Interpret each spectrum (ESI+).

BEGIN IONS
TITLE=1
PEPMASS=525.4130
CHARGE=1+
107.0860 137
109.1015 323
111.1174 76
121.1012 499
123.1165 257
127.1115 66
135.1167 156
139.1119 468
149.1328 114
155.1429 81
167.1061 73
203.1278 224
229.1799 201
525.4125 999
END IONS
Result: Low-mass fragments fit 155.1429 C10H19O+, 149.1328 C11H17+, 139.1119 C9H15O+, 135.1167 C10H15+, 127.1115 C8H15O+, 123.1165 C9H15+, 109.1015 C8H13+, 107.0860 C8H11+. Formula: undetermined. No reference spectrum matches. RT = 463 s

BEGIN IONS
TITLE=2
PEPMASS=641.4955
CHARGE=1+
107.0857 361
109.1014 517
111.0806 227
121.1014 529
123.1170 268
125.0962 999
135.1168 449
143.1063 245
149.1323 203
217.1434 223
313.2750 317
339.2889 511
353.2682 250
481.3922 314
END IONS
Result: Low-mass fragments fit 149.1323 C11H17+, 143.1063 C8H15O2+, 135.1168 C10H15+, 125.0962 C8H13O+, 123.1170 C9H15+, 111.0806 C7H11O+, 109.1014 C8H13+, 107.0857 C8H11+. Formula: undetermined. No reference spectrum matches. RT = 463 s

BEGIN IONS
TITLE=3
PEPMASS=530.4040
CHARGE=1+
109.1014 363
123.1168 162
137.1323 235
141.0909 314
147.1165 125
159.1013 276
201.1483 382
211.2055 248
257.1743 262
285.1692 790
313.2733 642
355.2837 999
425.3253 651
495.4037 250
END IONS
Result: Low-mass fragments fit 159.1013 C8H15O3+, 147.1165 C11H15+, 141.0909 C8H13O2+, 137.1323 C10H17+, 123.1168 C9H15+, 109.1014 C8H13+. Formula: undetermined. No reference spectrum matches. RT = 464 s

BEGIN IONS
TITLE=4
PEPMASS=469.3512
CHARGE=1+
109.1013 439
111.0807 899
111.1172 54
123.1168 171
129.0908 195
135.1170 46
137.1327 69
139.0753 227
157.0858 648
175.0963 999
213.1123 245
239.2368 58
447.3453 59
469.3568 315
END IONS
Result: Low-mass fragments fit 157.0858 C8H13O3+, 139.0753 C8H11O2+, 137.1327 C10H17+, 129.0908 C7H13O2+, 123.1168 C9H15+, 111.1172 C8H15+, 111.0807 C7H11O+, 109.1013 C8H13+. Formula: undetermined. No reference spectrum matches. RT = 465 s

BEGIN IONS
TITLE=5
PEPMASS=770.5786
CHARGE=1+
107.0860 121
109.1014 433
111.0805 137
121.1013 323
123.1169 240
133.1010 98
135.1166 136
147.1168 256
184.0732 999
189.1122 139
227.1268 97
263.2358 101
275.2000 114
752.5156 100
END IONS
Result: Low-mass fragments fit 147.1168 C11H15+, 135.1166 C10H15+, 133.1010 C10H13+, 123.1169 C9H15+, 111.0805 C7H11O+, 109.1014 C8H13+, 107.0860 C8H11+. Formula: undetermined. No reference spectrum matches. RT = 466 s

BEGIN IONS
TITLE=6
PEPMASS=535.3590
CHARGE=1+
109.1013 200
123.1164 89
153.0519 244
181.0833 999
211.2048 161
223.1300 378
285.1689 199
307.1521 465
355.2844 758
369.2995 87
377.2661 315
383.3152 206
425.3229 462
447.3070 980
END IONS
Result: Low-mass fragments fit 123.1164 C9H15+, 109.1013 C8H13+. Formula: undetermined. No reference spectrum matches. RT = 466 s

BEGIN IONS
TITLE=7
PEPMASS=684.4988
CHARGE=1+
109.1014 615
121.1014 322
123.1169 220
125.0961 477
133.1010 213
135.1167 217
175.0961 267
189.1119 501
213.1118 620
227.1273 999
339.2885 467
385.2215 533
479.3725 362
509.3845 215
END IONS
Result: Low-mass fragments fit 135.1167 C10H15+, 133.1010 C10H13+, 125.0961 C8H13O+, 123.1169 C9H15+, 109.1014 C8H13+. Formula: undetermined. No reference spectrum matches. RT = 468 s

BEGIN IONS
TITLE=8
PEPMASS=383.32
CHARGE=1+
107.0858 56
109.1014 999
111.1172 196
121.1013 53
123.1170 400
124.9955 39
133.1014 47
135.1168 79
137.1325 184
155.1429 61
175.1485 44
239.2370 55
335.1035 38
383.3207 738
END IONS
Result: Low-mass fragments fit 155.1429 C10H19O+, 137.1325 C10H17+, 135.1168 C10H15+, 123.1170 C9H15+, 111.1172 C8H15+, 109.1014 C8H13+, 107.0858 C8H11+. Formula: undetermined. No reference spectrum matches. RT = 469 s

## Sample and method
The study covers: Homo sapiens, Felis catus
MS platform: qExactive
Preparation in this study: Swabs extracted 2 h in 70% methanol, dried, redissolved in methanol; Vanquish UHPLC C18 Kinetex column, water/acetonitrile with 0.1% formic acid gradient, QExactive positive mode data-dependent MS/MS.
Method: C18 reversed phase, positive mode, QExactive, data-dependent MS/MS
Extract: 70% methanol swab extract
Study: Fermentation Festival Samples GNPS
Keywords: Fermentation
